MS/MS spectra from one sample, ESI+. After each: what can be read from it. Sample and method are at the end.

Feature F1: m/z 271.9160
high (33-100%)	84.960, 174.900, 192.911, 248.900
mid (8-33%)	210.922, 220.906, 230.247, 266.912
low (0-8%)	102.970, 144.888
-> Reads as inorganic or metal-containing ion. Confidence 0.80. Eluted at 5.0 min.

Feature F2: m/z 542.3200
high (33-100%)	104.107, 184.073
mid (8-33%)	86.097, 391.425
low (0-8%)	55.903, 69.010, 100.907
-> By mass alone: 104.107 C5H14NO+, 86.097 C5H12N+. Commonly read as 104.107 (choline), though other structures fit. No confident formula. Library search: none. Eluted at 5.0 min.

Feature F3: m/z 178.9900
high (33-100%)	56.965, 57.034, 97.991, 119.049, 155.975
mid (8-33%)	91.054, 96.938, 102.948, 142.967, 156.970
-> Reads as inorganic or metal-containing ion. Confidence 0.80. Eluted at 5.1 min.

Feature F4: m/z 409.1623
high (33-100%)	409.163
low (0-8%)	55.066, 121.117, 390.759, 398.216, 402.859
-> Best ion formula, uncertain: C22H26NaO6+. A better scan would help confirm this. Eluted at 5.1 min.

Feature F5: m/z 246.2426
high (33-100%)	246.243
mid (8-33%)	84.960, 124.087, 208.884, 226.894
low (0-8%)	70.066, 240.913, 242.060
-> Best ion formula, uncertain: C14H32NO2+. Eluted at 5.1 min.

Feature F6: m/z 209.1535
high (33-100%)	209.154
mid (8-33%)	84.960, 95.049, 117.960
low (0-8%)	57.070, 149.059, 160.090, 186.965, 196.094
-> The ion is C13H21O2+. A better scan would help confirm this. Eluted at 5.1 min.

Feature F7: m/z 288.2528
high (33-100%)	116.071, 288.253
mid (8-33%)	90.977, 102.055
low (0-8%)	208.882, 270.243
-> Likely 2-(dodecylamino)-3-hydroxybutanoic acid, CCCCCCCCCCCCNC(C(=O)O)C(C)O or a close isomer (C16H33NO3, [M+H]+). Likely class: Carboxylic acids and derivatives. Confidence 0.80. Eluted at 5.1 min.
Structure candidates for C16H33NO3 [M+H]+, most likely first: 35% 2-(dodecylamino)-3-hydroxybutanoic acid, CCCCCCCCCCCCNC(C(=O)O)C(C)O; 6% 3-[2-hydroxydodecyl(methyl)amino]propanoic acid, CCCCCCCCCCC(O)CN(C)CCC(=O)O; 59% other
Peak assignments: m/z 102.055 C4H8NO2+ loss of C12H26O; m/z 116.071 C5H10NO2+ loss of C11H24O; m/z 270.243 C16H32NO2+ loss of H2O; m/z 288.253 C16H34NO3+ precursor

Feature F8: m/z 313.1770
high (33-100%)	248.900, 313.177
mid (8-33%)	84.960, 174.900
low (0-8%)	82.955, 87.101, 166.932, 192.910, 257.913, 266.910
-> The ion is C18H26NaO3+. This ion alone may not settle the call. Eluted at 5.2 min.

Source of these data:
Source: Mus musculus
Instrument: Q Exactive
Preparation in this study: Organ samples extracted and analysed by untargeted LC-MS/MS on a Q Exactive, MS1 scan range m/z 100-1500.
Sex: female
Study: ABX 3D Mouse Plates 22-28
Keywords: 3DMouse
MassIVE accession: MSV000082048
